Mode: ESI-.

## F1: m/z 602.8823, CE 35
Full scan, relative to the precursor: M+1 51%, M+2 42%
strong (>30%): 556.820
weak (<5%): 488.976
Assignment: Likely inorganic or metal-containing ion. It comes off at 9.7 min.

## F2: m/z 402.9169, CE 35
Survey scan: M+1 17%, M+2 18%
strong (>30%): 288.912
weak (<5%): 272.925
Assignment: Likely inorganic or metal-containing ion. A better scan would help confirm this. It comes off at 9.7 min.

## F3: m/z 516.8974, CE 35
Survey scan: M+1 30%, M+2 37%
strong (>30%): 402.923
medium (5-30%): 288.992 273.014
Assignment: Likely inorganic or metal-containing ion. A better scan would help confirm this. It comes off at 9.7 min.

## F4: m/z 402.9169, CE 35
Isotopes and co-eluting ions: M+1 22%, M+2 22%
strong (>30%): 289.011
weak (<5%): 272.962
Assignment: Likely inorganic or metal-containing ion. A better scan would help confirm this. It comes off at 9.7 min.

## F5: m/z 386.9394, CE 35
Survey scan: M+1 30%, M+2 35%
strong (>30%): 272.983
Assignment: Likely inorganic or metal-containing ion. A better scan would help confirm this. It comes off at 9.7 min.

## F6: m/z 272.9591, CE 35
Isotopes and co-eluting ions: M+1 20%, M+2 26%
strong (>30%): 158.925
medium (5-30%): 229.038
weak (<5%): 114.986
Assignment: Likely inorganic or metal-containing ion. A better scan would help confirm this. It comes off at 9.7 min.

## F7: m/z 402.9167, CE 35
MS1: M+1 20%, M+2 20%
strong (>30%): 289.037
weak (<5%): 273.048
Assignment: Likely inorganic or metal-containing ion. A better scan would help confirm this. It comes off at 9.7 min.

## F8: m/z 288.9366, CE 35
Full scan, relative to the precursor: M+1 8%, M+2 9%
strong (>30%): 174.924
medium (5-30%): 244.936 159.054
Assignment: Likely inorganic or metal-containing ion. It comes off at 9.7 min.

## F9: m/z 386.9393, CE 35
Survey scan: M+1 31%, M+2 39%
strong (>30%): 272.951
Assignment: Likely inorganic or metal-containing ion. A better scan would help confirm this. It comes off at 9.7 min.

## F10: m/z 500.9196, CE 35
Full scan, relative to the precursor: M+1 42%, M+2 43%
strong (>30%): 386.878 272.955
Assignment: Likely inorganic or metal-containing ion. A better scan would help confirm this. It comes off at 9.8 min.

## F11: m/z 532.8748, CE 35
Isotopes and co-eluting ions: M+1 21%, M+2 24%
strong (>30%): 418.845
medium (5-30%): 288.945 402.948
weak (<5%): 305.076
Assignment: Likely inorganic or metal-containing ion. A better scan would help confirm this. It comes off at 9.8 min.

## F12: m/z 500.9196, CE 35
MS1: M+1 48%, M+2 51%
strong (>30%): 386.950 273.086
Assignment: Likely inorganic or metal-containing ion. A better scan would help confirm this. It comes off at 9.8 min.

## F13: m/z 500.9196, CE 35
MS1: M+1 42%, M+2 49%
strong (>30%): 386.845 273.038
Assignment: Likely inorganic or metal-containing ion. A better scan would help confirm this. It comes off at 9.8 min.

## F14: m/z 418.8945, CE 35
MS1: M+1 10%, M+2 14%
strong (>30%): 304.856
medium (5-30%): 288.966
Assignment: Likely inorganic or metal-containing ion. A better scan would help confirm this. It comes off at 9.9 min.

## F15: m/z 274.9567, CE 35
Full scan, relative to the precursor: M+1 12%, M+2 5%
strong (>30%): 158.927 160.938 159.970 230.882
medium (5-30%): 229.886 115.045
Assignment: Likely inorganic or metal-containing ion. It comes off at 9.9 min.

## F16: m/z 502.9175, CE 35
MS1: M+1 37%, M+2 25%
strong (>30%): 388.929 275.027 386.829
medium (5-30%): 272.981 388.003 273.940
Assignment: Likely inorganic or metal-containing ion. It comes off at 9.9 min.

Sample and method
Listed for the study as a whole: Petroselinum crispum, blank sample
Acquired on: LTQ-FT (Thermo Fisher Scientific)
Run details: organism: Petroselinum crispum; treatment: greenhouse grown; cultivar: Paramount; tissue: shoot
Data set: LC-MS analysis of parsley
